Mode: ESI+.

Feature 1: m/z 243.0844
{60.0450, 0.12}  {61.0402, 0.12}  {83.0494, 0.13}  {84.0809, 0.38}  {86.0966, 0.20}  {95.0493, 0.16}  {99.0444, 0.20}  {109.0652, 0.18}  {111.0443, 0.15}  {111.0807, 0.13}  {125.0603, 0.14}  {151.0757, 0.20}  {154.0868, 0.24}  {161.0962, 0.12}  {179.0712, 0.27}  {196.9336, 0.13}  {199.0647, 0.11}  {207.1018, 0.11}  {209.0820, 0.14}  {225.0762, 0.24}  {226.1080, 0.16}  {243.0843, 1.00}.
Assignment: Fragments with one fitting formula: 111.0807 C7H11O+, 99.0444 C5H7O2+, 84.0809 C5H10N+, 83.0494 C5H7O+, 60.0450 C2H6NO+. Often a marker: 84.0809 (lysine or pipecolate immonium); isomers are possible. RT = 1.0 min

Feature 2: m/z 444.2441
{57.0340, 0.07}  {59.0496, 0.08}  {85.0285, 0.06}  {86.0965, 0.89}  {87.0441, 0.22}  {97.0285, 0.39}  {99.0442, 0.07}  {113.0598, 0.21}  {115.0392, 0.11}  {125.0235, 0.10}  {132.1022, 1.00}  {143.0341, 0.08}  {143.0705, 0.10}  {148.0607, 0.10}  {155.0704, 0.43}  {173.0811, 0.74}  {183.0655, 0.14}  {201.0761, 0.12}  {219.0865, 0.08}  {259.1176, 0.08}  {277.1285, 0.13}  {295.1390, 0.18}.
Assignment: Formula candidates: C18H38NO11+ (score 0.86, explains 93%). Assuming C18H38NO11+: main product ions: 295.1390 C12H23O8+, 219.0865 C9H15O6+, 201.0761 C9H13O5+, 183.0655 C9H11O4+, 173.0811 C8H13O4+, 155.0704 C8H11O3+, 143.0705 C7H11O3+, 143.0341 C6H7O4+, 125.0235 C6H5O3+, 115.0392 C5H7O3+, 113.0598 C6H9O2+, 99.0442 C5H7O2+, 97.0285 C5H5O2+, 87.0441 C4H7O2+, 85.0285 C4H5O2+, 59.0496 C3H7O+, 57.0340 C3H5O+. RT = 0.4 min

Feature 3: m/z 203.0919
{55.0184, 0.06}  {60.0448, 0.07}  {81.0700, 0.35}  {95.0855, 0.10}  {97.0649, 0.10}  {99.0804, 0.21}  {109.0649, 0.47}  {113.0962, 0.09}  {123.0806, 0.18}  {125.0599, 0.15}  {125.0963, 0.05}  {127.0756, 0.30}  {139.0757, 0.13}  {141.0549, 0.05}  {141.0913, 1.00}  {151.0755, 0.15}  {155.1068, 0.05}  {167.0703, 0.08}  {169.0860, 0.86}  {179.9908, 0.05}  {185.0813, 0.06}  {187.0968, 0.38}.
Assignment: Ion formula probably C9H15O5+. A better scan would help confirm this. RT = 0.9 min.
Fragment ions: m/z 55.0184 C3H3O+; m/z 81.0700 C6H9+; m/z 95.0855 C7H11+; m/z 97.0649 C6H9O+; m/z 99.0804 C6H11O+; m/z 109.0649 C7H9O+ (loss of C2H6O4); m/z 113.0962 C7H13O+ (loss of C2H2O4); m/z 123.0806 C8H11O+ (loss of CH4O4); m/z 125.0599 C7H9O2+ (loss of C2H6O3); m/z 125.0963 C8H13O+ (loss of CH2O4); m/z 127.0756 C7H11O2+ (loss of C2H4O3); m/z 139.0757 C8H11O2+ (loss of CH2O2 + H2O); m/z 141.0549 C7H9O3+ (loss of C2H6O2); m/z 141.0913 C8H13O2+ (loss of CH2O3); m/z 167.0703 C9H11O3+ (loss of 2 H2O); m/z 185.0813 C9H13O4+ (loss of H2O)

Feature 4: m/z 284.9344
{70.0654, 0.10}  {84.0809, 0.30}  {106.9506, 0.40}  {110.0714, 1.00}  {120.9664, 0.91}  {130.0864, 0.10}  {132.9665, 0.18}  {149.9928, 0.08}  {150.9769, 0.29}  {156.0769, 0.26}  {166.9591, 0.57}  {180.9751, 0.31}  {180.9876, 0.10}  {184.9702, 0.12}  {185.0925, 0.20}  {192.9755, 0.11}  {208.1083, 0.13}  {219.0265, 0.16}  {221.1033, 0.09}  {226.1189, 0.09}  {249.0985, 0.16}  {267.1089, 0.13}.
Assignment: Fragments with one fitting formula: 84.0809 C5H10N+, 70.0654 C4H8N+. Often a marker: 84.0809 (lysine or pipecolate immonium); isomers are possible. RT = 0.2 min

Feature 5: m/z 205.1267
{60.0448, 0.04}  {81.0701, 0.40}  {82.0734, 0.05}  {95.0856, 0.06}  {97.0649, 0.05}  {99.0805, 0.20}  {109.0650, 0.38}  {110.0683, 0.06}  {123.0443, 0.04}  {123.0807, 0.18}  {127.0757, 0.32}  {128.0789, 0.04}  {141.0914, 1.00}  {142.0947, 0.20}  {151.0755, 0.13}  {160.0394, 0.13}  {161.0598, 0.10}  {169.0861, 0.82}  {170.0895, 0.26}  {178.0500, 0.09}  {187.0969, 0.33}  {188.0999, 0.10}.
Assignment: Ion C9H18NO4+, likely [M+NH4]+ of C9H14O4; structure open. The selected precursor is its M+1 isotope peak. RT = 0.8 min

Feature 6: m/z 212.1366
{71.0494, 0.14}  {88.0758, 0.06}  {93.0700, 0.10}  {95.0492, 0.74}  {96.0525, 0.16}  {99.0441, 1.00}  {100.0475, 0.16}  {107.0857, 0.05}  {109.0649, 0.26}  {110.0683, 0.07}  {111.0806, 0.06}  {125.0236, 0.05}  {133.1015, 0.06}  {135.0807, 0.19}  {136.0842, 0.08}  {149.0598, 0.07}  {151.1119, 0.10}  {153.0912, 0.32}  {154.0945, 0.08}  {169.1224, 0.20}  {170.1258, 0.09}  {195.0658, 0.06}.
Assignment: Composition C12H19O3+; not identified further. The selected precursor is its M+1 isotope peak. RT = 2.3 min

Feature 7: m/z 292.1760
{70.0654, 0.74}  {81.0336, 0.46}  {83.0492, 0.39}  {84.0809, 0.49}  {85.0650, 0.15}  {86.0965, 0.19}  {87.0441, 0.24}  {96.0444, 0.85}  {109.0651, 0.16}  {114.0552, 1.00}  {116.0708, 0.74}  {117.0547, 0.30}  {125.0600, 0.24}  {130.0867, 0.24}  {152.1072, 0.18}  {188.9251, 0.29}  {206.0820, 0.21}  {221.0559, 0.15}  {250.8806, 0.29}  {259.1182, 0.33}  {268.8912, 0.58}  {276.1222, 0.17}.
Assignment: Ion formula probably C13H26NO6+. RT = 0.9 min.
Fragment ions: m/z 70.0654 C4H8N+; m/z 81.0336 C5H5O+; m/z 83.0492 C5H7O+; m/z 84.0809 C5H10N+; m/z 85.0650 C5H9O+; m/z 86.0965 C5H12N+; m/z 87.0441 C4H7O2+; m/z 96.0444 C5H6NO+; m/z 109.0651 C7H9O+; m/z 114.0552 C5H8NO2+; m/z 116.0708 C5H10NO2+; m/z 117.0547 C5H9O3+; m/z 125.0600 C7H9O2+; m/z 130.0867 C6H12NO2+; m/z 152.1072 C9H14NO+

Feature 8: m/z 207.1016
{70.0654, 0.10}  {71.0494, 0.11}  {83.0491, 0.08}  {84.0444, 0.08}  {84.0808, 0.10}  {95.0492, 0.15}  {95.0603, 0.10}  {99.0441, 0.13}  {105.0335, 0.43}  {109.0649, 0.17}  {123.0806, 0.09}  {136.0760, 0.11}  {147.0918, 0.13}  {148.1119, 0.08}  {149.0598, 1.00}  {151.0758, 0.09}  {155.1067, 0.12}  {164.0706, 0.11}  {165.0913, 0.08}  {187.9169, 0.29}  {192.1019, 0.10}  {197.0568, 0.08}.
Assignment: Fragments with one fitting formula: 165.0913 C10H13O2+, 151.0758 C9H11O2+, 147.0918 C9H11N2+, 136.0760 C8H10NO+, 123.0806 C8H11O+, 109.0649 C7H9O+, 99.0441 C5H7O2+, 95.0492 C6H7O+, 84.0808 C5H10N+, 84.0444 C4H6NO+, 83.0491 C5H7O+, 71.0494 C4H7O+, 70.0654 C4H8N+. RT = 1.3 min

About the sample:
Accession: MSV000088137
